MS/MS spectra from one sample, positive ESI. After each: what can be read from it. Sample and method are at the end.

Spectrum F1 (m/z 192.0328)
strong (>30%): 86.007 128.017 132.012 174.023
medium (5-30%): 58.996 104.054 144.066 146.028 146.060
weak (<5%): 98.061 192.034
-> Ion C6H10NO4S+, likely [M+H]+ of C6H9NO4S; structure open. Class: Carboxylic acids and derivatives. Confidence 0.87. Elutes at 1.3 min.
Structure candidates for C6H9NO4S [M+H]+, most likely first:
2-(carboxymethyl)-1,3-thiazolidine-4-carboxylic acid, O=C(O)CC1NC(C(=O)O)CS1, p=0.11
2-(2-oxopropanoylamino)-3-sulfanylpropanoic acid, CC(=O)C(=O)NC(CS)C(=O)O (in silico), p=0.06
2-methyl-1,3-thiazolidine-2,4-dicarboxylic acid, CC1(C(=O)O)NC(C(=O)O)CS1, p=0.04
something else, p=0.79
Assigned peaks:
192.034: precursor
174.023: C6H8NO3S+
146.028: C5H8NO2S+
144.066: C6H10NO3+
132.012: C4H6NO2S+
128.017: C5H6NOS+
104.054: C4H10NS+
98.061: C5H8NO+
86.007: C3H4NS+
58.996: C2H3S+

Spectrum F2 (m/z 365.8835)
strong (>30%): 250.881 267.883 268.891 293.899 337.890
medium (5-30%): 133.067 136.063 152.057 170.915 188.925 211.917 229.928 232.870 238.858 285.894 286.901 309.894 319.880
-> Reads as inorganic or metal-containing ion. Confidence 0.80. Elutes at 1.3 min.

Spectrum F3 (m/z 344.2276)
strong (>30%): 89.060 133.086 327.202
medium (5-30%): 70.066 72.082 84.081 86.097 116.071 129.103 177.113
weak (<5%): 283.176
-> The ion is C14H34NO8+. Class: Organooxygen compounds. A better scan would help confirm this. Confidence 0.98. Elutes at 2.2 min.
Assigned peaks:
327.202: C14H31O8+
283.176: C12H27O7+
177.113: C8H17O4+
133.086: C6H13O3+
89.060: C4H9O2+

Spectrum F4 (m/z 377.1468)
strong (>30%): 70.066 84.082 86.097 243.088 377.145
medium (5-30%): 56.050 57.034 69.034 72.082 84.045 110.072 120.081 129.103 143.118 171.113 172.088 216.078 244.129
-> Small ions: 172.088 C10H10N3+, 120.081 C8H10N+, 110.072 C5H8N3+, 86.097 C5H12N+, 84.082 C5H10N+, 84.045 C4H6NO+, 72.082 C4H10N+, 70.066 C4H8N+, 69.034 C4H5O+, 57.034 C3H5O+, 56.050 C3H6N+. No formula scored well. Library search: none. Elutes at 2.2 min.

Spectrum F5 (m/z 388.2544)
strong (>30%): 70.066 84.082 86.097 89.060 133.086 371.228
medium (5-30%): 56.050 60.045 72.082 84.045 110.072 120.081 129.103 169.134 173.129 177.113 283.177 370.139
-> The ion is C16H38NO9+. Class: Organooxygen compounds. A better scan would help confirm this. Confidence 0.93. Elutes at 2.2 min.
Assigned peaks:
371.228: C16H35O9+
283.177: C12H27O7+
177.113: C8H17O4+
133.086: C6H13O3+
89.060: C4H9O2+

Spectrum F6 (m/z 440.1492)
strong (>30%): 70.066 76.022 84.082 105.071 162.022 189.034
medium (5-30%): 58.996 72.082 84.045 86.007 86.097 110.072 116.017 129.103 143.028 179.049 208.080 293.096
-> Tentative composition C19H26N3O7S+. Confidence 0.56. Elutes at 2.3 min.
Structure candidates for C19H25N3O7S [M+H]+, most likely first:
NC(CCC(=O)NC(CSC(CC=O)c1ccccc1)C(=O)NCC(=O)O)C(=O)O, p=0.23
NC(CCC(=O)NC(CSCC=Cc1ccc(O)cc1)C(=O)NCC(=O)O)C(=O)O, p=0.07
NC(CCC(=O)NC(CSCCC(=O)c1ccccc1)C(=O)NCC(=O)O)C(=O)O, p=0.05
NC(CCC(=O)NC(CSC(C=O)Cc1ccccc1)C(=O)NCC(=O)O)C(=O)O (in silico), p=0.04
something else, p=0.61
Assigned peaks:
293.096: C14H17N2O3S+
208.080: C11H14NOS+
179.049: C5H11N2O3S+
162.022: C5H8NO3S+
143.028: C5H7N2OS+
129.103: C6H13N2O+
116.017: C4H6NOS+
110.072: C5H8N3+
105.071: C8H9+
86.097: C5H12N+
86.007: C3H4NS+
84.082: C5H10N+
84.045: C4H6NO+
76.022: C2H6NS+
72.082: C4H10N+
70.066: C4H8N+
58.996: C2H3S+

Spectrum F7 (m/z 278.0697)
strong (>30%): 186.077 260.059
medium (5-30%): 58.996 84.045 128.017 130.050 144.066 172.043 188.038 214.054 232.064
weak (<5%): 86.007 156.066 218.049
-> Ranked ion formulas (unconfirmed): C10H16NO6S+, score 0.81. Top candidate: [M+H]+ of C10H15NO6S. Under C10H16NO6S+: fragments: 260.059 C10H14NO5S+, 232.064 C9H14NO4S+, 218.049 C8H12NO4S+, 214.054 C9H12NO3S+, 188.038 C7H10NO3S+, 186.077 C8H12NO4+, 172.043 C7H10NO2S+, 156.066 C7H10NO3+, 144.066 C6H10NO3+, 130.050 C5H8NO3+, 128.017 C5H6NOS+, 86.007 C3H4NS+, 84.045 C4H6NO+, 58.996 C2H3S+. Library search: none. Elutes at 2.3 min.

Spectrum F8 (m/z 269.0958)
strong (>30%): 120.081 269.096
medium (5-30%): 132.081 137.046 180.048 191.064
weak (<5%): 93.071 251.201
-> Tentative composition C12H17N2O3S+. A better scan would help confirm this. Confidence 0.76. Elutes at 2.3 min.
Structure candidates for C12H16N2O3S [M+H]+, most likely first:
Cc1cccc(CO)c1NC1=NCCCS1(=O)=O (in silico), p=0.15
something else, p=0.85
Assigned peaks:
269.096: precursor
191.064: C10H11N2S+
180.048: C9H10NOS+
132.081: C9H10N+
120.081: C8H10N+
93.071: C7H9+

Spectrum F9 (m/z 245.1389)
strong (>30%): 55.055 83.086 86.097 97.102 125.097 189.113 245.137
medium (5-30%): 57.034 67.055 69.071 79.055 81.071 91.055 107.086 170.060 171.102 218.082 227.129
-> Mass differences fit H2O to 227.129, C6H10O5 to 83.086. Small ions: 125.097 C8H13O+, 107.086 C8H11+, 97.102 C7H13+, 86.097 C5H12N+, 83.086 C6H11+, 81.071 C6H9+, 79.055 C6H7+, 69.071 C5H9+, 67.055 C5H7+, 57.034 C3H5O+, 55.055 C4H7+. No formula scored well. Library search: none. Elutes at 2.4 min.

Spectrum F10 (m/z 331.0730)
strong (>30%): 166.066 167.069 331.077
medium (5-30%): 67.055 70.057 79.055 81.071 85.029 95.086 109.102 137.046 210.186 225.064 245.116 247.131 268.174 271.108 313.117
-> Small ions: 137.046 C5H5N4O+, 109.102 C8H13+, 95.086 C7H11+, 85.029 C4H5O2+, 81.071 C6H9+, 79.055 C6H7+, 67.055 C5H7+. No formula scored well. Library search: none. Elutes at 2.5 min.

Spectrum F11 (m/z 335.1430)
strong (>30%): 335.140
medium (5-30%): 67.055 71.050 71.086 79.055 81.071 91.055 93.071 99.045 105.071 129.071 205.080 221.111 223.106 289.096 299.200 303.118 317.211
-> Mass differences fit CH4O to 303.118. Small ions: 129.071 C10H9+, 105.071 C8H9+, 99.045 C5H7O2+, 93.071 C7H9+, 91.055 C7H7+, 81.071 C6H9+, 79.055 C6H7+, 71.086 C5H11+, 71.050 C4H7O+, 67.055 C5H7+. No formula scored well. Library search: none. Elutes at 2.5 min.

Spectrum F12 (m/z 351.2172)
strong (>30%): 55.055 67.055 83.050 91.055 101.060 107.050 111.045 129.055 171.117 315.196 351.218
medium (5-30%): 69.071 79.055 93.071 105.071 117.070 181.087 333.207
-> Tentatively PGI3, CCC=CCC(O)C=CC1C(O)CC2OC(=CCCCC(=O)O)CC21 (C20H30O5, [M+H]+). Confidence 0.65. Elutes at 2.5 min.
Structure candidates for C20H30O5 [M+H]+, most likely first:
PGI3, CCC=CCC(O)C=CC1C(O)CC2OC(=CCCCC(=O)O)CC21, p=0.65
something else, p=0.35
Assigned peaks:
351.218: precursor
333.207: C20H29O4+
315.196: C20H27O3+
181.087: C10H13O3+
171.117: C13H15+
129.055: C6H9O3+
117.070: C9H9+
111.045: C6H7O2+
107.050: C7H7O+
105.071: C8H9+
101.060: C5H9O2+
93.071: C7H9+
91.055: C7H7+
83.050: C5H7O+
79.055: C6H7+
69.071: C5H9+
67.055: C5H7+
55.055: C4H7+

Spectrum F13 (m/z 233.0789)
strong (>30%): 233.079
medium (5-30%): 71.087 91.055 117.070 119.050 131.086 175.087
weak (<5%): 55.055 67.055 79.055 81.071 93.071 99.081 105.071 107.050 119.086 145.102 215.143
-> Ion C11H14NaO4+, likely [M+Na]+ of C11H14O4; structure open. Class: Benzene and substituted derivatives. Another ion of the same compound would help confirm this. Confidence 0.89. Elutes at 2.5 min.
Assigned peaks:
233.079: precursor
131.086: C10H11+
119.086: C9H11+
119.050: C8H7O+
117.070: C9H9+
107.050: C7H7O+
105.071: C8H9+
99.081: C6H11O+
93.071: C7H9+
91.055: C7H7+
81.071: C6H9+
79.055: C6H7+
71.087: C5H11+
67.055: C5H7+
55.055: C4H7+

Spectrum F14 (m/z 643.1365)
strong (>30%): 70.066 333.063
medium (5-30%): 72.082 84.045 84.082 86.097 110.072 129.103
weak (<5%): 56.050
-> Small ions: 110.072 C5H8N3+, 86.097 C5H12N+, 84.082 C5H10N+, 84.045 C4H6NO+, 72.082 C4H10N+, 70.066 C4H8N+. No formula scored well. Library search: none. Elutes at 2.5 min.

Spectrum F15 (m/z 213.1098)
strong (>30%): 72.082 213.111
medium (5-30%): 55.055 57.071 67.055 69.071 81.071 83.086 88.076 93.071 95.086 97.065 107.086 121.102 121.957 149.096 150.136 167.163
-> Tentative composition C9H18NaO4+. Confidence 0.69. Elutes at 2.5 min.
Assigned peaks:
213.111: precursor
121.102: C9H13+
107.086: C8H11+
97.065: C6H9O+
95.086: C7H11+
93.071: C7H9+
83.086: C6H11+
81.071: C6H9+
69.071: C5H9+
67.055: C5H7+
57.071: C4H9+
55.055: C4H7+

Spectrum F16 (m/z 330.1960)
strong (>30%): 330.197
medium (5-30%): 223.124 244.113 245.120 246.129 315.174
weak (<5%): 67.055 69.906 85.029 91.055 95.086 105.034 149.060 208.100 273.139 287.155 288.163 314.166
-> Tentatively new fuchsin free base, CC1=CC(=C(c2ccc(N)c(C)c2)c2ccc(N)c(C)c2)C=CC1=N (C22H23N3, [M+H]+). Class: Benzene and substituted derivatives. Confidence 0.58. Elutes at 2.7 min.
Structure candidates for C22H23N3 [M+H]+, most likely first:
new fuchsin free base, CC1=CC(=C(c2ccc(N)c(C)c2)c2ccc(N)c(C)c2)C=CC1=N, p=0.58
something else, p=0.42
Assigned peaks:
330.197: precursor
315.174: C21H21N3+•
314.166: C21H20N3+
287.155: C20H19N2+
273.139: C19H17N2+
246.129: C18H16N+
245.120: C18H15N+•
244.113: C18H14N+
223.124: C15H15N2+
95.086: C7H11+
91.055: C7H7+
67.055: C5H7+

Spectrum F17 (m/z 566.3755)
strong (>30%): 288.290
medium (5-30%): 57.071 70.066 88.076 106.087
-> Small ions: 106.087 C4H12NO2+, 88.076 C4H10NO+, 70.066 C4H8N+, 57.071 C4H9+. No formula scored well. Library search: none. Elutes at 2.7 min.

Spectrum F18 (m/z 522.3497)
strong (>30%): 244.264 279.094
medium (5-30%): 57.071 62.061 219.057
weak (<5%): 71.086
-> Small ions: 62.061 C2H8NO+, 57.071 C4H9+. No formula scored well. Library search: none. Elutes at 2.8 min.

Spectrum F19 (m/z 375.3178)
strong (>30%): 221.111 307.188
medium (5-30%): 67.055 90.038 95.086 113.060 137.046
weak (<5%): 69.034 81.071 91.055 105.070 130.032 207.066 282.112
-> Small ions: 113.060 C6H9O2+, 95.086 C7H11+, 67.055 C5H7+. No formula scored well. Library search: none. Elutes at 2.8 min.

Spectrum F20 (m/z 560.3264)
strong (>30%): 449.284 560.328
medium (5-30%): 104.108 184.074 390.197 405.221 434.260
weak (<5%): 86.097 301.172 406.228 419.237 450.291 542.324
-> Small ions: 104.108 C5H14NO+, 86.097 C5H12N+. Ranked ion formulas (unconfirmed): C28H52NO6P2+, score 0.25. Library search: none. Elutes at 2.8 min.

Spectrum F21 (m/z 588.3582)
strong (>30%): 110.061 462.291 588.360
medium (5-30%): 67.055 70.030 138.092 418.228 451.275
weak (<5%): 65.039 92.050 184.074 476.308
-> Small ions: 110.061 C6H8NO+, 70.030 C3H4NO+, 67.055 C5H7+. Ranked ion formulas (unconfirmed): C39H46N3O2+, score 0.21. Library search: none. Elutes at 2.8 min.

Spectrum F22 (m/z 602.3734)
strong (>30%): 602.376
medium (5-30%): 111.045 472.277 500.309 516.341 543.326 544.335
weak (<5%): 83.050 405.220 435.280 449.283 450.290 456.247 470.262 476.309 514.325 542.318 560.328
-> Mass differences fit C3H6 to 560.328. Small ions: 111.045 C6H7O2+, 83.050 C5H7O+. Ranked ion formulas (unconfirmed): C31H58NO6P2+, score 0.31. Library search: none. Elutes at 3.0 min.

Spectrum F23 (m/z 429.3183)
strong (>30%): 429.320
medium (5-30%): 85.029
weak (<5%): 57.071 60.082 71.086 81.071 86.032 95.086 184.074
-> [M+Na]+ of C22H46O6; probably Laureth-5, CCCCCCCCCCCCOCCOCCOCCOCCOCCO or a near isomer. Class: Organooxygen compounds. Another ion of the same compound would help confirm this. Confidence 0.73. Elutes at 3.1 min.
Assigned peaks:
429.320: precursor
95.086: C7H11+
85.029: C4H5O2+
81.071: C6H9+
71.086: C5H11+
57.071: C4H9+

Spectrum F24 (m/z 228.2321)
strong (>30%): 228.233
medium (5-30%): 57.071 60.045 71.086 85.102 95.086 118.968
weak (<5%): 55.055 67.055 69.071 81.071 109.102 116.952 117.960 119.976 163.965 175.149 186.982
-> Ion C14H30NO+, likely [M+H]+ of C14H29NO; structure open. Confidence 0.82. Elutes at 3.1 min.
Structure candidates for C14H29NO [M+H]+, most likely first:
N-dodecylacetamide, CCCCCCCCCCCCNC(C)=O, p=0.48
something else, p=0.52
Assigned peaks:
228.233: precursor
109.102: C8H13+
95.086: C7H11+
85.102: C6H13+
81.071: C6H9+
71.086: C5H11+
69.071: C5H9+
67.055: C5H7+
60.045: C2H6NO+
57.071: C4H9+
55.055: C4H7+

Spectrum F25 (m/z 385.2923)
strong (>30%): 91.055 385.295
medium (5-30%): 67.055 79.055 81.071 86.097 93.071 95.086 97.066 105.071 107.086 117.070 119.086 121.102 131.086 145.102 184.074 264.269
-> Small ions: 145.102 C11H13+, 131.086 C10H11+, 121.102 C9H13+, 119.086 C9H11+, 117.070 C9H9+, 107.086 C8H11+, 105.071 C8H9+, 97.066 C6H9O+, 95.086 C7H11+, 93.071 C7H9+, 91.055 C7H7+, 86.097 C5H12N+, 81.071 C6H9+, 79.055 C6H7+, 67.055 C5H7+. No formula scored well. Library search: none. Elutes at 3.2 min.

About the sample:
Organism or sample type: Mus musculus
Mass spectrometer: Q Exactive Plus
Preparation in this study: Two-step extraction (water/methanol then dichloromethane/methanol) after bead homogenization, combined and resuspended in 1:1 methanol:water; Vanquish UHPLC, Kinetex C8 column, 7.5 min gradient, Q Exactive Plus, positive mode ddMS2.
This injection: latitude and longitude as deposited: 35.19 N, 97.44 W; treatment: uninfected control; material: lung tissue; health: healthy; extract: methanol-water then dichloromethane-methanol; method: C8 reverse phase, positive polarity, ddMS2, Q Exactive Plus
Study: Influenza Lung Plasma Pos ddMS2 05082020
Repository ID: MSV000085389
